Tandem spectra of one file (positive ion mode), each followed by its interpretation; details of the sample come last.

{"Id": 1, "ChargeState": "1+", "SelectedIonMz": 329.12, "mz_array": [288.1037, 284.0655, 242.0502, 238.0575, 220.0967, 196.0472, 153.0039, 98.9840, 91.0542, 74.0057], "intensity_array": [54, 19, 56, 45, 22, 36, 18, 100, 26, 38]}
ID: Small ions: 91.0542 C7H7+. Often a marker: 91.0542 (benzyl or tropylium); isomers are possible. Eluted at 5.0 min.

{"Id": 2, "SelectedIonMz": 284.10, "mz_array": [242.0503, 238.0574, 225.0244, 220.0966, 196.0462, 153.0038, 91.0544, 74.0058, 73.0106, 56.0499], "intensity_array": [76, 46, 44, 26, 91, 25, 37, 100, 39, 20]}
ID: Small ions: 91.0544 C7H7+, 56.0499 C3H6N+. Often a marker: 91.0544 (benzyl or tropylium); isomers are possible. Eluted at 5.0 min.

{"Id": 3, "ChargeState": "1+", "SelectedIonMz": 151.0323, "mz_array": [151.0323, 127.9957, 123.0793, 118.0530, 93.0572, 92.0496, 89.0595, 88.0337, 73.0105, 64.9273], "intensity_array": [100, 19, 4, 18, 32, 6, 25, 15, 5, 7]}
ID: Small ions: 92.0496 C6H6N+. Eluted at 5.1 min.

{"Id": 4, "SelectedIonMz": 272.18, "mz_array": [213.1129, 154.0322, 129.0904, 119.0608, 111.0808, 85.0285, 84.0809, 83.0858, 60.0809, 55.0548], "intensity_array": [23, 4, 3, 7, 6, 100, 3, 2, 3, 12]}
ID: Small ions: 111.0808 C7H11O+. Eluted at 5.2 min.

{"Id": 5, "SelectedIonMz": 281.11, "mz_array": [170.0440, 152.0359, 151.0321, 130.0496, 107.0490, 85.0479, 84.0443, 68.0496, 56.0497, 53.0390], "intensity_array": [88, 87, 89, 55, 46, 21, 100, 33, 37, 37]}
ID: Small ions: 130.0496 C5H8NO3+, 107.0490 C7H7O+, 84.0443 C4H6NO+, 68.0496 C4H6N+, 56.0497 C3H6N+, 53.0390 C4H5+. Often a marker: 84.0443 (glutamate or glutamine fragment); isomers are possible. Eluted at 5.4 min.

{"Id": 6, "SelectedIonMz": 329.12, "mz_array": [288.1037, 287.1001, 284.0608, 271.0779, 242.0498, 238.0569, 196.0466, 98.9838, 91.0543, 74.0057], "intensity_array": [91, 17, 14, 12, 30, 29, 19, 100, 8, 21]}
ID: Small ions: 91.0543 C7H7+. Eluted at 5.4 min.

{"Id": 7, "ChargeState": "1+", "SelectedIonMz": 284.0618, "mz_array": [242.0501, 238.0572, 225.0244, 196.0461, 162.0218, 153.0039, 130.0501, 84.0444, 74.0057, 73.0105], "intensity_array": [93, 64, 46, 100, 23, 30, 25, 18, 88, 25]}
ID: Small ions: 84.0444 C4H6NO+. Often a marker: 84.0444 (glutamate or glutamine fragment); isomers are possible. Eluted at 5.5 min.

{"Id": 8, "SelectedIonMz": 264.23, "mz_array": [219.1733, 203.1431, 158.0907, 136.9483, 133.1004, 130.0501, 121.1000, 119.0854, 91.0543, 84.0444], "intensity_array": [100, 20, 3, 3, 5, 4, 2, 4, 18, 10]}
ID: No confident match or formula. Eluted at 5.5 min.

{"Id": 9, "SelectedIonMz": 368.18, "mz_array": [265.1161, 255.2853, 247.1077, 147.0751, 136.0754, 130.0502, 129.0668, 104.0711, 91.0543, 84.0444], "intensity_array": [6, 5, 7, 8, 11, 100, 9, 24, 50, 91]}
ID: Small ions: 136.0754 C8H10NO+, 130.0502 C5H8NO3+, 91.0543 C7H7+, 84.0444 C4H6NO+. Often a marker: 91.0543 (benzyl or tropylium), 84.0444 (glutamate or glutamine fragment); isomers are possible. Eluted at 5.5 min.

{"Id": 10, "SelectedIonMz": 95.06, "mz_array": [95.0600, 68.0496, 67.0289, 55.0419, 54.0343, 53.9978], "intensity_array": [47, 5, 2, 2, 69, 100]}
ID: Small ions: 68.0496 C4H6N+, 54.0343 C3H4N+. Eluted at 5.6 min.

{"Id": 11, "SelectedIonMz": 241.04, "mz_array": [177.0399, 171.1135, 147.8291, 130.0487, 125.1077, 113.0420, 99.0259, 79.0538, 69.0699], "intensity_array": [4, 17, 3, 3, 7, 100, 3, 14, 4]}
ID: Unknown. Eluted at 5.6 min.

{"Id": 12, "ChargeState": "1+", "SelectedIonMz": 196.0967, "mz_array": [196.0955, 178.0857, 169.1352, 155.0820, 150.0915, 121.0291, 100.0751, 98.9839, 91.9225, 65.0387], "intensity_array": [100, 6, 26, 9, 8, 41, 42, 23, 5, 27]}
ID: Small ions: 150.0915 C9H12NO+, 65.0387 C5H5+. Eluted at 5.7 min.

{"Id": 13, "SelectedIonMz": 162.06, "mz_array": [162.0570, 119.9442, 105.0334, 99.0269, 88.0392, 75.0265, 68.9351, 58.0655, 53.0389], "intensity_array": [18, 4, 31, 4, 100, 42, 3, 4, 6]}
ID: Small ions: 88.0392 C3H6NO2+, 53.0389 C4H5+. Eluted at 5.7 min.

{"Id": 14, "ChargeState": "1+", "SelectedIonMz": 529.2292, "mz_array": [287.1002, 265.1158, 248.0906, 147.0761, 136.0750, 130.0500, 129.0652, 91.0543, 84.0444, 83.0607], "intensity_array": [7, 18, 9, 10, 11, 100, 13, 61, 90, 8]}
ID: Small ions: 147.0761 C5H11N2O3+, 130.0500 C5H8NO3+, 91.0543 C7H7+, 84.0444 C4H6NO+, 83.0607 C4H7N2+. Often a marker: 91.0543 (benzyl or tropylium), 84.0444 (glutamate or glutamine fragment); isomers are possible. Eluted at 6.0 min.

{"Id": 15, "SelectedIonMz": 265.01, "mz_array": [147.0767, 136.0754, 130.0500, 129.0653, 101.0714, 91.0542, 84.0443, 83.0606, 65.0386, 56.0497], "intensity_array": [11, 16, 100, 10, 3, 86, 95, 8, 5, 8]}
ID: Small ions: 56.0497 C3H6N+. Eluted at 6.0 min.

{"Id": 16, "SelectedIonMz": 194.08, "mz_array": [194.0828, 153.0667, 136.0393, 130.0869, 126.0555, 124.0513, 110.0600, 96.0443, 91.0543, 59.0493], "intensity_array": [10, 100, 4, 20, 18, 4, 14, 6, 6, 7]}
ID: Small ions: 110.0600 C6H8NO+, 96.0443 C5H6NO+, 91.0543 C7H7+, 59.0493 C3H7O+. Eluted at 6.1 min.

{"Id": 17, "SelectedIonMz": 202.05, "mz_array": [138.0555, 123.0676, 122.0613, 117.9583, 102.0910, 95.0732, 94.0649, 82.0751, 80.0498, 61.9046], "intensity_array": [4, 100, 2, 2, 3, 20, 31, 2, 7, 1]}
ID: Small ions: 80.0498 C5H6N+. Eluted at 6.2 min.

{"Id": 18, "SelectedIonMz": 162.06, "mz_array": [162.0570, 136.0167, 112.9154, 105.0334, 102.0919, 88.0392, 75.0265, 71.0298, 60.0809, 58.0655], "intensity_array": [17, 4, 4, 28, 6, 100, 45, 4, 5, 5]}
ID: Small ions: 88.0392 C3H6NO2+, 60.0809 C3H10N+, 58.0655 C3H8N+. Eluted at 6.3 min.

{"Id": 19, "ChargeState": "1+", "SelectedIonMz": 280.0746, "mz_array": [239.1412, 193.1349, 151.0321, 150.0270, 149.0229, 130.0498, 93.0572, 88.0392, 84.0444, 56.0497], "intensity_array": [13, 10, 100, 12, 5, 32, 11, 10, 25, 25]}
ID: Small ions: 149.0229 C8H5O3+, 88.0392 C3H6NO2+, 84.0444 C4H6NO+, 56.0497 C3H6N+. Often a marker: 84.0444 (glutamate or glutamine fragment); isomers are possible. Eluted at 6.5 min.

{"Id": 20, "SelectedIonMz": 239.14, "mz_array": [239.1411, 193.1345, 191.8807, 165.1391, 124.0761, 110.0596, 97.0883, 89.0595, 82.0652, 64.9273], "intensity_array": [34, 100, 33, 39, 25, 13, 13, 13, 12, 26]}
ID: Small ions: 110.0596 C6H8NO+, 89.0595 C4H9O2+, 82.0652 C5H8N+. Eluted at 6.7 min.

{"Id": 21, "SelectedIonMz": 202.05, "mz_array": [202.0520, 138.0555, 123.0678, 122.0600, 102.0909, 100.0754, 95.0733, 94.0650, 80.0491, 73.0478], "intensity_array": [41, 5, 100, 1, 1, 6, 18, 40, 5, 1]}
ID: No confident match or formula. Eluted at 6.8 min.

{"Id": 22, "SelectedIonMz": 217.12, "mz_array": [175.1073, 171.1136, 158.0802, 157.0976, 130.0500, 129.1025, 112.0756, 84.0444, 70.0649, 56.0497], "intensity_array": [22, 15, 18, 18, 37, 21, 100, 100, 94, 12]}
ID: Small ions: 130.0500 C5H8NO3+, 129.1025 C6H13N2O+, 112.0756 C6H10NO+, 84.0444 C4H6NO+, 70.0649 C4H8N+, 56.0497 C3H6N+. Often a marker: 84.0444 (glutamate or glutamine fragment), 70.0649 (proline immonium); isomers are possible. Eluted at 6.9 min.

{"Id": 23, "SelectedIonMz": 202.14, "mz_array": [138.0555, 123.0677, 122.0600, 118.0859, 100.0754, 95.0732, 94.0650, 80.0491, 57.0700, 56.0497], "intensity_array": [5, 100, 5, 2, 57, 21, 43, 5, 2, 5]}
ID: No annotation. Eluted at 6.9 min.

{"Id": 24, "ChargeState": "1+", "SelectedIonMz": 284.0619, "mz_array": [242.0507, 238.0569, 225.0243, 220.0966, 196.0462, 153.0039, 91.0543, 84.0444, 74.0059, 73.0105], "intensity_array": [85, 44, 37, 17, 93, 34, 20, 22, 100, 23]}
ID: Small ions: 84.0444 C4H6NO+. Often a marker: 84.0444 (glutamate or glutamine fragment); isomers are possible. Eluted at 6.9 min.

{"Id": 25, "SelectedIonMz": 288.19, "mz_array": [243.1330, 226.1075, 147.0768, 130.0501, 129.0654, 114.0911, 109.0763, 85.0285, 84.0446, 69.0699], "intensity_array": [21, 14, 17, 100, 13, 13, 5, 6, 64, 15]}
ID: Small ions: 129.0654 C5H9N2O2+, 114.0911 C6H12NO+, 85.0285 C4H5O2+, 84.0446 C4H6NO+, 69.0699 C5H9+. Often a marker: 84.0446 (glutamate or glutamine fragment); isomers are possible. Eluted at 6.9 min.

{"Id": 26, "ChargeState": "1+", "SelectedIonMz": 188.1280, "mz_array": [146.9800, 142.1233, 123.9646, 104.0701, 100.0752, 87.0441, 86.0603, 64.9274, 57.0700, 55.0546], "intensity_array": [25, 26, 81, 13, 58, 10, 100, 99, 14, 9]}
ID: Small ions: 100.0752 C5H10NO+, 87.0441 C4H7O2+, 86.0603 C4H8NO+, 57.0700 C4H9+, 55.0546 C4H7+. Eluted at 7.0 min.

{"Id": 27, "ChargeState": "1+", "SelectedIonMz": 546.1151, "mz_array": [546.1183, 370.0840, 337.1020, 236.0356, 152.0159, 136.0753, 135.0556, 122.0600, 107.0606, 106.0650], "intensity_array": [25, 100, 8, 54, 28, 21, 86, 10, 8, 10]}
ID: Small ions: 136.0753 C8H10NO+, 122.0600 C7H8NO+, 107.0606 C6H7N2+, 106.0650 C7H8N+. Often a marker: 136.0753 (tyrosine immonium); isomers are possible. Eluted at 7.0 min.

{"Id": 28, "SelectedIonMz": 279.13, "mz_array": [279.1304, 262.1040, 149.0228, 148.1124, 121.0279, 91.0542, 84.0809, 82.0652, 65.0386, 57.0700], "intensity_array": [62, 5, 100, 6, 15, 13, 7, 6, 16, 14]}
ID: Small ions: 148.1124 C10H14N+, 91.0542 C7H7+, 84.0809 C5H10N+, 82.0652 C5H8N+, 65.0386 C5H5+, 57.0700 C4H9+. Eluted at 7.0 min.

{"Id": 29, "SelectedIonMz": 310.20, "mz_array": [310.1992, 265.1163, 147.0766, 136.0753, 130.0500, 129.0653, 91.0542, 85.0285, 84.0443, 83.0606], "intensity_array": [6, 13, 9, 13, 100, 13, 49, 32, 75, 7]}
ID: Small ions: 136.0753 C8H10NO+, 130.0500 C5H8NO3+, 91.0542 C7H7+, 85.0285 C4H5O2+, 84.0443 C4H6NO+, 83.0606 C4H7N2+. Often a marker: 91.0542 (benzyl or tropylium), 84.0443 (glutamate or glutamine fragment); isomers are possible. Eluted at 7.0 min.

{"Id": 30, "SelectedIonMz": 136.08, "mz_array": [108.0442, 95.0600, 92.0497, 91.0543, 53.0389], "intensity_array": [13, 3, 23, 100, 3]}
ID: Not annotated. Eluted at 7.0 min.

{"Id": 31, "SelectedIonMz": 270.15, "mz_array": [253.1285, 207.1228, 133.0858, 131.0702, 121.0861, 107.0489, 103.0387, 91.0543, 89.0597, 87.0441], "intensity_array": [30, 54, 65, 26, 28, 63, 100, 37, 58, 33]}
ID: Small ions: 133.0858 C6H13O3+, 121.0861 C5H13O3+, 107.0489 C7H7O+, 91.0543 C7H7+, 89.0597 C4H9O2+, 87.0441 C4H7O2+. Often a marker: 133.0858 (polyethylene glycol unit), 91.0543 (benzyl or tropylium), 89.0597 (polyethylene glycol unit); isomers are possible. Eluted at 7.0 min.

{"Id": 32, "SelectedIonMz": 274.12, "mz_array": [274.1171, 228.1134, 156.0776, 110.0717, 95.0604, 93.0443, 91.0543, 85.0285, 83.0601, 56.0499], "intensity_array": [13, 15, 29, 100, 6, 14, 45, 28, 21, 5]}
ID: Small ions: 110.0717 C5H8N3+, 95.0604 C5H7N2+, 93.0443 C5H5N2+, 91.0543 C7H7+, 85.0285 C4H5O2+, 83.0601 C4H7N2+, 56.0499 C3H6N+. Often a marker: 110.0717 (histidine immonium), 91.0543 (benzyl or tropylium); isomers are possible. Eluted at 7.0 min.

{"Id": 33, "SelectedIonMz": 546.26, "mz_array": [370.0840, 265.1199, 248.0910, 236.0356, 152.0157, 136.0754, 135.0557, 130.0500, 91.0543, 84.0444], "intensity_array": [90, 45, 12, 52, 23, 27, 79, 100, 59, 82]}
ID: Small ions: 136.0754 C8H10NO+, 130.0500 C5H8NO3+, 91.0543 C7H7+, 84.0444 C4H6NO+. Often a marker: 136.0754 (tyrosine immonium), 91.0543 (benzyl or tropylium), 84.0444 (glutamate or glutamine fragment); isomers are possible. Eluted at 7.0 min.

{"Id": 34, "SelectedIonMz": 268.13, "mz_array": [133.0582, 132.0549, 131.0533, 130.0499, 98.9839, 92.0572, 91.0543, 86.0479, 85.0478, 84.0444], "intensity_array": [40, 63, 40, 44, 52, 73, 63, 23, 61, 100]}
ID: Small ions: 130.0499 C5H8NO3+, 91.0543 C7H7+, 84.0444 C4H6NO+. Often a marker: 91.0543 (benzyl or tropylium), 84.0444 (glutamate or glutamine fragment); isomers are possible. Eluted at 7.0 min.

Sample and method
Sample origin: Homo sapiens
Acquired on: Q Exactive
Extract: chloroform/methanol/water (1:3:1)
Method: pHILIC, Q Exactive, positive mode MS/MS
Clinical group: resistant hypertension patients
Smoking: NonSmoker
Material: urine
Study: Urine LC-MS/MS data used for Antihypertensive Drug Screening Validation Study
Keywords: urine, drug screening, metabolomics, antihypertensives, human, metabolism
